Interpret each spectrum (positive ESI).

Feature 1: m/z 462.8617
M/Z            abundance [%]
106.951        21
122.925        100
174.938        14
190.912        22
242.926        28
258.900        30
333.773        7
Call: Reads as inorganic or metal-containing ion. (p = 0.80). RT 1.8 min.

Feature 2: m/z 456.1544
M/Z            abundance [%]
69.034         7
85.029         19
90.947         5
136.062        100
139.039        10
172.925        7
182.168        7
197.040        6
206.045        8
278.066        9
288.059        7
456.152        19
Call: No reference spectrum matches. Formula candidates: C18H26N5O7S+ (81% of fragment height). Small ions: 136.062 C5H6N5+, 85.029 C4H5O2+, 69.034 C4H5O+. Commonly read as 136.062 (protonated adenine), though other structures fit. RT 1.9 min.

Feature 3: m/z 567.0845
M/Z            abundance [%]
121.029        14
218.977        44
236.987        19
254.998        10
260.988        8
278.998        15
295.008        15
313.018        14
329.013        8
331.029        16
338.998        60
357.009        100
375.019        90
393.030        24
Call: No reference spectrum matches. Formula candidates: C20H23O19+ (97% of fragment height). If right, neutral C20H22O19, [M+H]+. Under C20H23O19+: assigned ions: 375.019 C13H11O13+, 357.009 C13H9O12+, 338.998 C13H7O11+. RT 1.9 min.

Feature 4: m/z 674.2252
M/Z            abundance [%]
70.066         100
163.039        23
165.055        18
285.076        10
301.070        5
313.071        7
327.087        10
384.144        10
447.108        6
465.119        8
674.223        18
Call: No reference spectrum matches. Formula candidates: C24H40N3O19+ (97% of fragment height); C36H36NO12+ (100% of fragment height). Small ions: 70.066 C4H8N+. Commonly read as 70.066 (proline immonium), though other structures fit. RT 1.9 min.

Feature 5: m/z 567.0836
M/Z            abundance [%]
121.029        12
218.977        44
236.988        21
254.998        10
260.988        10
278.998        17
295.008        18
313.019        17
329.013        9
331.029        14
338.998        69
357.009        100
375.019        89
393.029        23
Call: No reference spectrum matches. Formula candidates: C20H23O19+ (97% of fragment height). If right, neutral C20H22O19, [M+H]+. RT 2.3 min.

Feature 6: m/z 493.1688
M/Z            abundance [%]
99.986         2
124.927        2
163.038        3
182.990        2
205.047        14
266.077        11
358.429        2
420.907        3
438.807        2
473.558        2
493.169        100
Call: Likely formula C22H30O11 ([M+Na]+, ion C22H30NaO11+). This scan alone may not settle the call. (p = 0.91). RT 3.5 min.
Chance of each structure for C22H30O11 [M+Na]+: COc1cc(C(O)C(CO)Oc2c(OC)cc(C(O)C(O)CO)cc2OC)cc(OC)c1O (in silico) (0.16); none of these (0.84)

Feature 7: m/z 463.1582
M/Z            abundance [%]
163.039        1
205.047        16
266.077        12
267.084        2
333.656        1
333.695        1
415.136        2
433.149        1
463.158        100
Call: [M+Na]+ of C21H28O10; best candidate, uncertain: COc1cc(C(O)C(CO)Oc2c(OC)cc(C(O)C(O)CO)cc2OC)ccc1O. (p = 0.60). RT 3.6 min.
Chance of each structure for C21H28O10 [M+Na]+: COc1cc(C(O)C(CO)Oc2c(OC)cc(C(O)C(O)CO)cc2OC)ccc1O (0.60); none of these (0.40)

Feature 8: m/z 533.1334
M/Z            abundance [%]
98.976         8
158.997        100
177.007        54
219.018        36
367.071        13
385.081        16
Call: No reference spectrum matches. Formula candidates: C22H31O11P2+ (90% of fragment height); C23H25N4O9S+ (89% of fragment height). If right, neutral C22H30O11P2, [M+H]+. RT 3.8 min.

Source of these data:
Organism: Hypericum kalmianum
Mass spectrometer: Orbitrap Fusion
This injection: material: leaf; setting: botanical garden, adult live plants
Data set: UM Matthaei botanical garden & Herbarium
